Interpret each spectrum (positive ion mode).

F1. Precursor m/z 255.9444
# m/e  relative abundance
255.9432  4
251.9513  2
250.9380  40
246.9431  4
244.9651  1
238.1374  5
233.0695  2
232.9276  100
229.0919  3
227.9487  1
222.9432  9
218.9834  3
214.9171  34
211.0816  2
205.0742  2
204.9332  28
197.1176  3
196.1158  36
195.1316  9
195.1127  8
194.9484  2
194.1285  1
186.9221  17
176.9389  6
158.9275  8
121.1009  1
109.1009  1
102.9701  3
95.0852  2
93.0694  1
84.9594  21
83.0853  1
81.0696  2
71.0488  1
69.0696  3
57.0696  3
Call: Reads as inorganic or metal-containing ion. Observed at 366 s.

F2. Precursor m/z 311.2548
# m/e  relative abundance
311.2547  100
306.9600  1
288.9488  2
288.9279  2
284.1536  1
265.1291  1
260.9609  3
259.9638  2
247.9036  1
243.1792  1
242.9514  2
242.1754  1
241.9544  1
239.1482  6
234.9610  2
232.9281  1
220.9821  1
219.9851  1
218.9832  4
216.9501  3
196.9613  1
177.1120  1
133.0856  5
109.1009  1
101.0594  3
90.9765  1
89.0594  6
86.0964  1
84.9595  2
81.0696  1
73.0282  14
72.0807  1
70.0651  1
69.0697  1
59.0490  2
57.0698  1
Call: Low-mass fragments fit 133.0856 C6H13O3+, 109.1009 C8H13+, 101.0594 C5H9O2+, 89.0594 C4H9O2+, 86.0964 C5H12N+, 81.0696 C6H9+, 73.0282 C3H5O2+, 72.0807 C4H10N+, 70.0651 C4H8N+, 69.0697 C5H9+, 59.0490 C3H7O+, 57.0698 C4H9+. Observed at 367 s.

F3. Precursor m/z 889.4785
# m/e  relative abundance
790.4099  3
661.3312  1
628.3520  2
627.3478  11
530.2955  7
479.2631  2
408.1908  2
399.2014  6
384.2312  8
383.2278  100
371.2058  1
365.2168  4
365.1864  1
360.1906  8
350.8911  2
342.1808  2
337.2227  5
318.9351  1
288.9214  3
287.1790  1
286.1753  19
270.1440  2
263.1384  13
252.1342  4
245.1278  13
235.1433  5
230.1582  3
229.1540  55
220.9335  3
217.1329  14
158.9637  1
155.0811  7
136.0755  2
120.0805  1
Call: Tentatively CCC(C)C(NC(=O)C1CCCN1C(=O)CNC(=O)C1CCCN1C(=O)C(Cc1ccccc1)NC(=O)C1CCCN1C(=O)C(Cc1ccc(O)cc1)NC(=O)C(N)C(C)C)C(=O)O or a related isomer (C46H64N8O10, [M+H]+). Class: Carboxylic acids and derivatives. Observed at 367 s.
Assigned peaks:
627.3478 C32H47N6O7+
360.1906 C19H26N3O4+
337.2227 C17H29N4O3+
286.1753 C13H24N3O4+
263.1384 C14H19N2O3+
245.1278 C14H17N2O2+
235.1433 C13H19N2O2+
229.1540 C11H21N2O3+
217.1329 C13H17N2O+
155.0811 C7H11N2O2+
Chance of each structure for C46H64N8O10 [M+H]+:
CCC(C)C(NC(=O)C1CCCN1C(=O)CNC(=O)C1CCCN1C(=O)C(Cc1ccccc1)NC(=O)C1CCCN1C(=O)C(Cc1ccc(O)cc1)NC(=O)C(N)C(C)C)C(=O)O, p=0.21
not listed, p=0.79

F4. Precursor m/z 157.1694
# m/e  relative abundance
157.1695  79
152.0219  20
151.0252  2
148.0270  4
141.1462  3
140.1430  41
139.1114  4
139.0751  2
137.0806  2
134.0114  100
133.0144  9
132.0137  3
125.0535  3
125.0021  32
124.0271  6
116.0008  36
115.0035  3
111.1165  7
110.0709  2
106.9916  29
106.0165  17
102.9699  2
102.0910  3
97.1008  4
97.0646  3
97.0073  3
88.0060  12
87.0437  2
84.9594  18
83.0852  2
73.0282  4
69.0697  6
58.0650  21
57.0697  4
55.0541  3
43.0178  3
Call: C9H21N2+; most likely C9H20N2 as [M+H]+. No structure assigned. Much of the strong signal is not assigned to this ion. Observed at 367 s.

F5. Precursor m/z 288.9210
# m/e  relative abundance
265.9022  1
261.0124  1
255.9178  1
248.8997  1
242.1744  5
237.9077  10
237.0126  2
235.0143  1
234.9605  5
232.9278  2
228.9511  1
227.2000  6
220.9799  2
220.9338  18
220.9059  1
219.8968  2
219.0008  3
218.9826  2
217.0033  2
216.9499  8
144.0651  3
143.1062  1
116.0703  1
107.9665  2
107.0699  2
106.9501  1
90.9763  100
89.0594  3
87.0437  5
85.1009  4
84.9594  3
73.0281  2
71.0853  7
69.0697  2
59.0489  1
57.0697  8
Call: Low-mass fragments fit 71.0853 C5H11+, 57.0697 C4H9+. Observed at 367 s.

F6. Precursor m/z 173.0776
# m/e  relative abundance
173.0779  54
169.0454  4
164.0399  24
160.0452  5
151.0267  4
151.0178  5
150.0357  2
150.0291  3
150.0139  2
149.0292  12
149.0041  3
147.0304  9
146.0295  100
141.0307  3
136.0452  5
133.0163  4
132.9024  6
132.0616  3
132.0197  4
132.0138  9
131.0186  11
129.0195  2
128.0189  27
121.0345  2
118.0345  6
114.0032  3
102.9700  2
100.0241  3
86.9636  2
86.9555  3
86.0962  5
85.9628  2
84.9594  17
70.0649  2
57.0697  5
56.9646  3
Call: Tentative composition C6H14NaO4+. This ion alone may not settle the call. Much of the strong signal is not assigned to this ion. Observed at 367 s.

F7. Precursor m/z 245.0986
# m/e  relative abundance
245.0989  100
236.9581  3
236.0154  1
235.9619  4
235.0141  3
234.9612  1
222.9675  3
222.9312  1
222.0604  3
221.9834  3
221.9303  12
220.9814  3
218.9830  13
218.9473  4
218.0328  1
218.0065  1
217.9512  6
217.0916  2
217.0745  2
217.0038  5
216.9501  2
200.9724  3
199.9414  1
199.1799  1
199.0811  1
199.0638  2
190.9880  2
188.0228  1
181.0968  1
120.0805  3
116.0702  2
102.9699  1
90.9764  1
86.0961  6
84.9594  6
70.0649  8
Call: Low-mass fragments fit 120.0805 C8H10N+, 116.0702 C5H10NO2+, 86.0961 C5H12N+. Observed at 366 s.

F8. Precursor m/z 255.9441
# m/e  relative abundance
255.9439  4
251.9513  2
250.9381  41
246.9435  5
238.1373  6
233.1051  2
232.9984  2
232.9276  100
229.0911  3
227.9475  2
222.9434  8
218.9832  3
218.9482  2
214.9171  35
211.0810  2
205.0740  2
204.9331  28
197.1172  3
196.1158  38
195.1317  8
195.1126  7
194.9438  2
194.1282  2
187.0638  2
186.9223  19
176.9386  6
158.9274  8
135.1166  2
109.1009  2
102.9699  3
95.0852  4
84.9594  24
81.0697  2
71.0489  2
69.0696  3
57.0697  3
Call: Reads as inorganic or metal-containing ion. This scan alone may not settle the call. Observed at 367 s.

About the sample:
Species: Archangium primigenium
Acquired on: Orbitrap Fusion
Method: Orbitrap Fusion
Dataset: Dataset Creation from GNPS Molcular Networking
